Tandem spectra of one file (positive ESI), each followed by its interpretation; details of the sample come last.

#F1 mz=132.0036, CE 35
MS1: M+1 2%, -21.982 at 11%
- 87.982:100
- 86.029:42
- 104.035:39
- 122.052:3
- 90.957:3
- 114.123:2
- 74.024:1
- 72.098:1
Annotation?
Reads as inorganic or metal-containing ion. This scan alone may not settle the call. Estimated probability 0.78. Elutes at 1.4 min.

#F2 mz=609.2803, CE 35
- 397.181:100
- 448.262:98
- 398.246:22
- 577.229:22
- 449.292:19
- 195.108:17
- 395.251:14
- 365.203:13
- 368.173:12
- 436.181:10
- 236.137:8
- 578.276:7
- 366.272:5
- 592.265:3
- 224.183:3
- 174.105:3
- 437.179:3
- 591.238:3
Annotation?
Tentatively Reserpine, COC(=O)C1C2CC3c4[nH]c5cc(OC)ccc5c4CCN3CC2CC(OC(=O)c2cc(OC)c(OC)c(OC)c2)C1OC (C33H40N2O9, [M+H]+). This scan alone may not settle the call. Estimated probability 0.57. Elutes at 1.5 min.
Peak assignments: 365.203: C26H25N2+ | 397.181: C27H25O3+ | 398.246: C28H32NO+ | 448.262: C32H34NO+
Ranked candidates for C33H40N2O9 [M+H]+: Reserpine, COC(=O)C1C2CC3c4[nH]c5cc(OC)ccc5c4CCN3CC2CC(OC(=O)c2cc(OC)c(OC)c(OC)c2)C1OC 0.57 | Methoserpidine, COC(=O)C1C2CC3c4[nH]c5ccc(OC)cc5c4CCN3CC2CC(OC(=O)c2cc(OC)c(OC)c(OC)c2)C1OC 0.18 | something else 0.25

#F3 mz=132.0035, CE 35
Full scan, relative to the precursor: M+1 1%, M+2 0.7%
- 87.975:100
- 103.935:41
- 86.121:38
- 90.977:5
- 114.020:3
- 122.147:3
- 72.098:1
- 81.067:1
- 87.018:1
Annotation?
Reads as inorganic or metal-containing ion. This scan alone may not settle the call. Estimated probability 0.78. Elutes at 1.2 min.

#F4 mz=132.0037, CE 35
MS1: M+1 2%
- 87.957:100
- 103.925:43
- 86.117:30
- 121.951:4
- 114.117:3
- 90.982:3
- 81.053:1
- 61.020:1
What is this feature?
Reads as inorganic or metal-containing ion. Estimated probability 0.80. Elutes at 1.3 min.

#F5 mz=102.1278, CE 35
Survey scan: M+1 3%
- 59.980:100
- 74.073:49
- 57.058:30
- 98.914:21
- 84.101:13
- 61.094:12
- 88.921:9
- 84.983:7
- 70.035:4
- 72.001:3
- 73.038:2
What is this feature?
Best ion formula, uncertain: C6H16N+. Some main peaks are unassigned, so the spectrum may be mixed. Elutes at 1.5 min.

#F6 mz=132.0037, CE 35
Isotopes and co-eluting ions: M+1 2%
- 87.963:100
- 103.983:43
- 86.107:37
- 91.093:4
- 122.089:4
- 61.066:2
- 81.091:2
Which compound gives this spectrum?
Reads as inorganic or metal-containing ion. This scan alone may not settle the call. Estimated probability 0.78. Elutes at 1.3 min.

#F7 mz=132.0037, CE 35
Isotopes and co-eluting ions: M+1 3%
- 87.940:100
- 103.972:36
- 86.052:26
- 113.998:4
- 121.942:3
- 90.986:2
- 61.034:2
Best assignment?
Reads as inorganic or metal-containing ion. Estimated probability 0.65. Elutes at 1.4 min.

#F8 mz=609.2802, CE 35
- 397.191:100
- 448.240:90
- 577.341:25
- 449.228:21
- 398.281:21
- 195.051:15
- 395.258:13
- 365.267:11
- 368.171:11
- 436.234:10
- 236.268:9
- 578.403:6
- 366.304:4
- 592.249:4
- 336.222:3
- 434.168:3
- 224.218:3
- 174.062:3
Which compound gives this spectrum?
Tentatively Reserpine, COC(=O)C1C2CC3c4[nH]c5cc(OC)ccc5c4CCN3CC2CC(OC(=O)c2cc(OC)c(OC)c(OC)c2)C1OC (C33H40N2O9, [M+H]+). This scan alone may not settle the call. Estimated probability 0.52. Elutes at 1.2 min.
Peak assignments: 195.051: C6H11O7+ | 368.171: C18H26NO7+ | 395.258: C26H35O3+ | 436.234: C23H34NO7+ | 449.228: C23H33N2O7+
Ranked candidates for C33H40N2O9 [M+H]+: Reserpine, COC(=O)C1C2CC3c4[nH]c5cc(OC)ccc5c4CCN3CC2CC(OC(=O)c2cc(OC)c(OC)c(OC)c2)C1OC 0.52 | Methoserpidine, COC(=O)C1C2CC3c4[nH]c5ccc(OC)cc5c4CCN3CC2CC(OC(=O)c2cc(OC)c(OC)c(OC)c2)C1OC 0.18 | something else 0.30

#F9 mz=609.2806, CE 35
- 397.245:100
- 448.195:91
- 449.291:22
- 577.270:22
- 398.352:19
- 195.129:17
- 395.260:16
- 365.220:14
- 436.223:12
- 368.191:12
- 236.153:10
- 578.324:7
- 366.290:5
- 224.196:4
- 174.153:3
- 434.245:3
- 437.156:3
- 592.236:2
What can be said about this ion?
Best ion formula, uncertain: C33H41N2O9+. Estimated probability 0.52. Elutes at 1.6 min.
Peak assignments: 368.191: C15H30NO9+ | 395.260: C26H35O3+

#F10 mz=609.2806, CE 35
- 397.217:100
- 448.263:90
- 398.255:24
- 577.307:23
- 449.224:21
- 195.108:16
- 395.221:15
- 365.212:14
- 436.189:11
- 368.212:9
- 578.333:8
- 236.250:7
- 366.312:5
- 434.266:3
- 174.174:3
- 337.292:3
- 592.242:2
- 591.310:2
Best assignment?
Tentatively Reserpine, COC(=O)C1C2CC3c4[nH]c5cc(OC)ccc5c4CCN3CC2CC(OC(=O)c2cc(OC)c(OC)c(OC)c2)C1OC (C33H40N2O9, [M+H]+). Estimated probability 0.56. Elutes at 1.3 min.
Peak assignments: 365.212: C24H29O3+ | 448.263: C32H34NO+
Ranked candidates for C33H40N2O9 [M+H]+: Reserpine, COC(=O)C1C2CC3c4[nH]c5cc(OC)ccc5c4CCN3CC2CC(OC(=O)c2cc(OC)c(OC)c(OC)c2)C1OC 0.56 | Methoserpidine, COC(=O)C1C2CC3c4[nH]c5ccc(OC)cc5c4CCN3CC2CC(OC(=O)c2cc(OC)c(OC)c(OC)c2)C1OC 0.07 | something else 0.37

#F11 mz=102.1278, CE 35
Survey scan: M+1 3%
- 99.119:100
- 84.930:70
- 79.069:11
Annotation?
Best ion formula, uncertain: C6H16N+. Some main peaks are unassigned, so the spectrum may be mixed. Elutes at 1.5 min.

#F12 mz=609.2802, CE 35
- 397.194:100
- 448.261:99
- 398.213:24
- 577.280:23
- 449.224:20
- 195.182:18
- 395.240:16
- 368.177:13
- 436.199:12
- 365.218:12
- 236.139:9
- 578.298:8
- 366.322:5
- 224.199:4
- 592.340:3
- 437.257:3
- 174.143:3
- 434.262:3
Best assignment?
Tentatively Reserpine, COC(=O)C1C2CC3c4[nH]c5cc(OC)ccc5c4CCN3CC2CC(OC(=O)c2cc(OC)c(OC)c(OC)c2)C1OC (C33H40N2O9, [M+H]+). This scan alone may not settle the call. Estimated probability 0.56. Elutes at 1.5 min.
Peak assignments: 365.218: C17H33O8+ | 398.213: C27H28NO2+ | 448.261: C32H34NO+ | 449.224: C30H29N2O2+
Ranked candidates for C33H40N2O9 [M+H]+: Reserpine, COC(=O)C1C2CC3c4[nH]c5cc(OC)ccc5c4CCN3CC2CC(OC(=O)c2cc(OC)c(OC)c(OC)c2)C1OC 0.56 | Methoserpidine, COC(=O)C1C2CC3c4[nH]c5ccc(OC)cc5c4CCN3CC2CC(OC(=O)c2cc(OC)c(OC)c(OC)c2)C1OC 0.06 | something else 0.38

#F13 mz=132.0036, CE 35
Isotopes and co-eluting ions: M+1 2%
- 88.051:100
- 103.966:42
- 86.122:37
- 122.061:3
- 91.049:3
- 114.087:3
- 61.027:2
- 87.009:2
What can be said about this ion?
Reads as inorganic or metal-containing ion. This scan alone may not settle the call. Estimated probability 0.78. Elutes at 1.2 min.

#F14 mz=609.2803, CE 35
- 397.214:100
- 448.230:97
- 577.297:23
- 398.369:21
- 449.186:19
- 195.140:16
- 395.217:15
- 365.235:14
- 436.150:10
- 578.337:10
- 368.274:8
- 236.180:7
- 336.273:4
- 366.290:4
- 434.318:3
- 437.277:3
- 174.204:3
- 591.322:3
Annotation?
Tentatively Reserpine, COC(=O)C1C2CC3c4[nH]c5cc(OC)ccc5c4CCN3CC2CC(OC(=O)c2cc(OC)c(OC)c(OC)c2)C1OC (C33H40N2O9, [M+H]+). Estimated probability 0.62. Elutes at 1.4 min.
Peak assignments: 395.217: C20H31N2O6+
Ranked candidates for C33H40N2O9 [M+H]+: Reserpine, COC(=O)C1C2CC3c4[nH]c5cc(OC)ccc5c4CCN3CC2CC(OC(=O)c2cc(OC)c(OC)c(OC)c2)C1OC 0.62 | something else 0.38

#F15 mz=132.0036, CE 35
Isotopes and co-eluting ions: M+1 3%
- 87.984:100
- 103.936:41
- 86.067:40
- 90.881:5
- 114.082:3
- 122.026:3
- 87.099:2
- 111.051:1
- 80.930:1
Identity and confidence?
Reads as inorganic or metal-containing ion. Estimated probability 0.65. Elutes at 1.3 min.

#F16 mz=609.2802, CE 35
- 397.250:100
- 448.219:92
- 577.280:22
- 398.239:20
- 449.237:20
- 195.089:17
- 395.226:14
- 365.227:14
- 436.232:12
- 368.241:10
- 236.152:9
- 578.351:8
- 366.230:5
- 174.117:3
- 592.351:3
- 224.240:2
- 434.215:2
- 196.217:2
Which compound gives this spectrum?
Tentatively Reserpine, COC(=O)C1C2CC3c4[nH]c5cc(OC)ccc5c4CCN3CC2CC(OC(=O)c2cc(OC)c(OC)c(OC)c2)C1OC (C33H40N2O9, [M+H]+). This scan alone may not settle the call. Estimated probability 0.52. Elutes at 1.3 min.
Peak assignments: 368.241: C20H34NO5+ | 436.232: C23H34NO7+
Ranked candidates for C33H40N2O9 [M+H]+: Reserpine, COC(=O)C1C2CC3c4[nH]c5cc(OC)ccc5c4CCN3CC2CC(OC(=O)c2cc(OC)c(OC)c(OC)c2)C1OC 0.52 | Methoserpidine, COC(=O)C1C2CC3c4[nH]c5ccc(OC)cc5c4CCN3CC2CC(OC(=O)c2cc(OC)c(OC)c(OC)c2)C1OC 0.18 | something else 0.30

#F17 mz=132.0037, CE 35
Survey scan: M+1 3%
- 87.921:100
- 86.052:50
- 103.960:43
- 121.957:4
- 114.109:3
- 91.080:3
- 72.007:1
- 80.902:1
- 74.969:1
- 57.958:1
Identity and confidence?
Reads as inorganic or metal-containing ion. Estimated probability 0.65. Elutes at 1.5 min.

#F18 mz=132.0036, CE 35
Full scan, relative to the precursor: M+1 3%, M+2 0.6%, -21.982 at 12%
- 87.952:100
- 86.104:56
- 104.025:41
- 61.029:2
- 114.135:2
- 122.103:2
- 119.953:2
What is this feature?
Reads as inorganic or metal-containing ion. This scan alone may not settle the call. Estimated probability 0.78. Elutes at 1.5 min.

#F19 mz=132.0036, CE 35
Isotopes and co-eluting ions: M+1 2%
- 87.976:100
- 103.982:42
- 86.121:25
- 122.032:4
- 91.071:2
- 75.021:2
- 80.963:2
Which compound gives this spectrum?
Reads as inorganic or metal-containing ion. This scan alone may not settle the call. Estimated probability 0.77. Elutes at 1.3 min.

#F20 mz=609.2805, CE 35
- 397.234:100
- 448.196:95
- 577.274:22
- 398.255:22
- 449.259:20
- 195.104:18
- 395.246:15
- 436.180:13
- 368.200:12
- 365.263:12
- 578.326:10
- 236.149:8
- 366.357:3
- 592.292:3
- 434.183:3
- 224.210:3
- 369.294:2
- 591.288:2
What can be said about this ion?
Tentatively Reserpine, COC(=O)C1C2CC3c4[nH]c5cc(OC)ccc5c4CCN3CC2CC(OC(=O)c2cc(OC)c(OC)c(OC)c2)C1OC (C33H40N2O9, [M+H]+). This scan alone may not settle the call. Estimated probability 0.50. Elutes at 1.5 min.
Peak assignments: 236.149: C10H22NO5+ | 368.200: C26H26NO+ | 448.196: C23H30NO8+ | 449.259: C31H33N2O+
Ranked candidates for C33H40N2O9 [M+H]+: Reserpine, COC(=O)C1C2CC3c4[nH]c5cc(OC)ccc5c4CCN3CC2CC(OC(=O)c2cc(OC)c(OC)c(OC)c2)C1OC 0.50 | Methoserpidine, COC(=O)C1C2CC3c4[nH]c5ccc(OC)cc5c4CCN3CC2CC(OC(=O)c2cc(OC)c(OC)c(OC)c2)C1OC 0.09 | something else 0.41

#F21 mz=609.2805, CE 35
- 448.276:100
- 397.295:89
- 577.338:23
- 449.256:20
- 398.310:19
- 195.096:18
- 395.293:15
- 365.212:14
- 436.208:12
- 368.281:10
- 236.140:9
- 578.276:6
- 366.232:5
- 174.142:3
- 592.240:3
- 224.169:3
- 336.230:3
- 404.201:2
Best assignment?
Tentatively Reserpine, COC(=O)C1C2CC3c4[nH]c5cc(OC)ccc5c4CCN3CC2CC(OC(=O)c2cc(OC)c(OC)c(OC)c2)C1OC (C33H40N2O9, [M+H]+). This scan alone may not settle the call. Estimated probability 0.57. Elutes at 1.3 min.
Peak assignments: 195.096: C6H15N2O5+ | 365.212: C24H29O3+
Ranked candidates for C33H40N2O9 [M+H]+: Reserpine, COC(=O)C1C2CC3c4[nH]c5cc(OC)ccc5c4CCN3CC2CC(OC(=O)c2cc(OC)c(OC)c(OC)c2)C1OC 0.57 | Methoserpidine, COC(=O)C1C2CC3c4[nH]c5ccc(OC)cc5c4CCN3CC2CC(OC(=O)c2cc(OC)c(OC)c(OC)c2)C1OC 0.07 | something else 0.36

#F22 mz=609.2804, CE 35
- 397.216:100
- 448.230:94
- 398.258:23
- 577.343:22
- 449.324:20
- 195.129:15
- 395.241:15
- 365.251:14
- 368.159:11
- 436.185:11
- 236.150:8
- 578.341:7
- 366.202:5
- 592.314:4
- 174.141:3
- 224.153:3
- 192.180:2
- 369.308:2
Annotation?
Tentatively Reserpine, COC(=O)C1C2CC3c4[nH]c5cc(OC)ccc5c4CCN3CC2CC(OC(=O)c2cc(OC)c(OC)c(OC)c2)C1OC (C33H40N2O9, [M+H]+). Estimated probability 0.56. Elutes at 1.4 min.
Peak assignments: 236.150: C10H22NO5+
Ranked candidates for C33H40N2O9 [M+H]+: Reserpine, COC(=O)C1C2CC3c4[nH]c5cc(OC)ccc5c4CCN3CC2CC(OC(=O)c2cc(OC)c(OC)c(OC)c2)C1OC 0.56 | Methoserpidine, COC(=O)C1C2CC3c4[nH]c5ccc(OC)cc5c4CCN3CC2CC(OC(=O)c2cc(OC)c(OC)c(OC)c2)C1OC 0.06 | something else 0.38

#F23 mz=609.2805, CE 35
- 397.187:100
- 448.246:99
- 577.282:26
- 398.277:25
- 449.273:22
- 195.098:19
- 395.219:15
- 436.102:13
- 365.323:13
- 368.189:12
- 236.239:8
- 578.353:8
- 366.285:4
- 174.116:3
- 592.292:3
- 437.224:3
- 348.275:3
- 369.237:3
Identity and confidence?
Tentatively Reserpine, COC(=O)C1C2CC3c4[nH]c5cc(OC)ccc5c4CCN3CC2CC(OC(=O)c2cc(OC)c(OC)c(OC)c2)C1OC (C33H40N2O9, [M+H]+). This scan alone may not settle the call. Estimated probability 0.55. Elutes at 1.4 min.
Peak assignments: 195.098: C6H15N2O5+ | 236.239: C16H30N+ | 397.187: C20H29O8+ | 436.102: C23H18NO8+ | 448.246: C28H34NO4+
Ranked candidates for C33H40N2O9 [M+H]+: Reserpine, COC(=O)C1C2CC3c4[nH]c5cc(OC)ccc5c4CCN3CC2CC(OC(=O)c2cc(OC)c(OC)c(OC)c2)C1OC 0.55 | Methoserpidine, COC(=O)C1C2CC3c4[nH]c5ccc(OC)cc5c4CCN3CC2CC(OC(=O)c2cc(OC)c(OC)c(OC)c2)C1OC 0.18 | COc1ccc2c3c([nH]c2c1)C1CC2C(CC(OC(=O)c4cc(OC)c(OC)c(OC)c4)C(OC)C2OC(C)=O)CN1CC3 0.04 | COc1ccc2[nH]c3c(c2c1)CCN1CC2CC(OC(=O)c4cc(OC)c(OC)c(OC)c4)C(OC)C(OC(C)=O)C2CC31 0.03 | COC(=O)C1C2CC3c4[nH]c5cc(CO)ccc5c4CCN3CC2CC(OC(=O)c2cc(OC)c(OC)c(OC)c2)C1OC 0.03 | something else 0.17

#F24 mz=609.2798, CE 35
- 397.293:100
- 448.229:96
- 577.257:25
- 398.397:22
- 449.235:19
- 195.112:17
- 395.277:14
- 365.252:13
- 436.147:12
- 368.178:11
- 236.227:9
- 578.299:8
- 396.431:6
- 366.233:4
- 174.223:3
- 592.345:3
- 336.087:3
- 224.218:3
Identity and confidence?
Tentatively Reserpine, COC(=O)C1C2CC3c4[nH]c5cc(OC)ccc5c4CCN3CC2CC(OC(=O)c2cc(OC)c(OC)c(OC)c2)C1OC (C33H40N2O9, [M+H]+). This scan alone may not settle the call. Estimated probability 0.55. Elutes at 1.2 min.
Peak assignments: 195.112: C10H15N2O2+ | 397.293: C30H37+ | 577.257: C32H37N2O8+ (loss of CH4O)
Ranked candidates for C33H40N2O9 [M+H]+: Reserpine, COC(=O)C1C2CC3c4[nH]c5cc(OC)ccc5c4CCN3CC2CC(OC(=O)c2cc(OC)c(OC)c(OC)c2)C1OC 0.55 | Methoserpidine, COC(=O)C1C2CC3c4[nH]c5ccc(OC)cc5c4CCN3CC2CC(OC(=O)c2cc(OC)c(OC)c(OC)c2)C1OC 0.07 | something else 0.38

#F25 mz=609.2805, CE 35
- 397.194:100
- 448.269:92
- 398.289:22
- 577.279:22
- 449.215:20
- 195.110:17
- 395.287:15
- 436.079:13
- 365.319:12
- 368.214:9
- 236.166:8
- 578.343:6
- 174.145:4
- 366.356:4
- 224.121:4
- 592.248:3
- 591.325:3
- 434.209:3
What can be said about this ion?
Best ion formula, uncertain: C33H41N2O9+. This scan alone may not settle the call. Elutes at 1.4 min.

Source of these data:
Study organism: Cucurbita maxima
Mass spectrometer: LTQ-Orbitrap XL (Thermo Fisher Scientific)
This injection: treatment: raw; organism: Cucurbita maxima; isolate: KDRI2022_SE67_CM0001; tissue: fruit
Dataset: LC-MS analysis of boiled squash
